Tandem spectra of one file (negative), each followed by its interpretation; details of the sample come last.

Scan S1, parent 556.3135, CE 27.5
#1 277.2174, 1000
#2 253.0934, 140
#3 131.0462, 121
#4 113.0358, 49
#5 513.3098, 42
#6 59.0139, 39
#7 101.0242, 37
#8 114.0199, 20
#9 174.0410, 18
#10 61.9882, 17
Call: No confident match or formula.

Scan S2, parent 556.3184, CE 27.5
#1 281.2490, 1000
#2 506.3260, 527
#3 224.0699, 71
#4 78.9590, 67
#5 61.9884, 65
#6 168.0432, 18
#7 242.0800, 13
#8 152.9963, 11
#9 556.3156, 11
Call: Tentatively the lipid LPC 18:1 (C26H52NO7P, [M+Cl]-).
Peaks:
m/z 556.3156 precursor
m/z 281.2490 C18H33O2-

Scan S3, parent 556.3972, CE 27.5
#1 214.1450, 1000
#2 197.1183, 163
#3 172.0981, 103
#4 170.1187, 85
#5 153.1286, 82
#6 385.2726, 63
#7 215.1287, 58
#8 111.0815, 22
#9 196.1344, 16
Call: Formula candidates: C29H54N3O7- (score 0.64, explains 100%). Assuming C29H54N3O7-: fragments: 385.2726 C20H37N2O5-, 215.1287 C11H19O4-, 214.1450 C11H20NO3-, 197.1183 C11H17O3-, 172.0981 C8H14NO3-, 170.1187 C9H16NO2-, 153.1286 C10H17O-.

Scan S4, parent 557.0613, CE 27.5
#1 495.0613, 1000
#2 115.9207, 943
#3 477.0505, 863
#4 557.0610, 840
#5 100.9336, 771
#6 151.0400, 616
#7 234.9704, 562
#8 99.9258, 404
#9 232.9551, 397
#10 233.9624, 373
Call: Neutral losses: C12H20O10 to 232.9551.

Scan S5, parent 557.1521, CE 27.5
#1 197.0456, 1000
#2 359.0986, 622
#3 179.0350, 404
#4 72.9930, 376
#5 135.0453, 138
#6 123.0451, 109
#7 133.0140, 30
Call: Best ion formula, uncertain: C24H29O15-.
Peaks:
m/z 359.0986 C15H19O10- (loss of C9H10O5)
m/z 197.0456 C9H9O5-
m/z 179.0350 C9H7O4-
m/z 135.0453 C8H7O2-
m/z 123.0451 C7H7O2-
m/z 72.9930 C2HO3-

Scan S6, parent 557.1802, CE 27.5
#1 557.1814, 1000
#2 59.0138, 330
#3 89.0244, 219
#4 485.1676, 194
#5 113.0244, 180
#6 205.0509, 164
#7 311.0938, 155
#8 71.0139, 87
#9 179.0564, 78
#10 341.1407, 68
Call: Formula candidates: C25H34O12P- (score 0.62, explains 77%). Top candidate: [M-H]- of C25H35O12P. Assuming C25H34O12P-: fragment formulas: 341.1407 C20H21O5-, 311.0938 C18H15O5-, 205.0509 C11H9O4-, 179.0564 C6H11O6-, 113.0244 C5H5O3-, 89.0244 C3H5O3-, 71.0139 C3H3O2-, 59.0138 C2H3O2-.

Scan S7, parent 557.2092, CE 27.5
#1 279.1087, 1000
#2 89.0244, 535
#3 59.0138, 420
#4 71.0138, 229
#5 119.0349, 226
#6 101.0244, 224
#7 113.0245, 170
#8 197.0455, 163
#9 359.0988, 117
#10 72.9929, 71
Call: Best ion formula, uncertain: C22H37O16-.
Peaks:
m/z 279.1087 C11H19O8-
m/z 197.0455 C9H9O5-
m/z 119.0349 C4H7O4-
m/z 113.0245 C5H5O3-
m/z 101.0244 C4H5O3-
m/z 89.0244 C3H5O3-
m/z 72.9929 C2HO3-
m/z 71.0138 C3H3O2-
m/z 59.0138 C2H3O2-

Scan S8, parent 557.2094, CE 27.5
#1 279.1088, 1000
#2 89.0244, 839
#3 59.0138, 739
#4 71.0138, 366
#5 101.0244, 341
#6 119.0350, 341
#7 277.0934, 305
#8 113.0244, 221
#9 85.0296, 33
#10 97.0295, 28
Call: Best ion formula, uncertain: C22H37O16-.
Peaks:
m/z 279.1088 C11H19O8-
m/z 277.0934 C11H17O8-
m/z 119.0350 C4H7O4-
m/z 113.0244 C5H5O3-
m/z 101.0244 C4H5O3-
m/z 89.0244 C3H5O3-
m/z 71.0138 C3H3O2-
m/z 59.0138 C2H3O2-

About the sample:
Study organism: Coptis chinensis
MS platform: Q Exactive
Project: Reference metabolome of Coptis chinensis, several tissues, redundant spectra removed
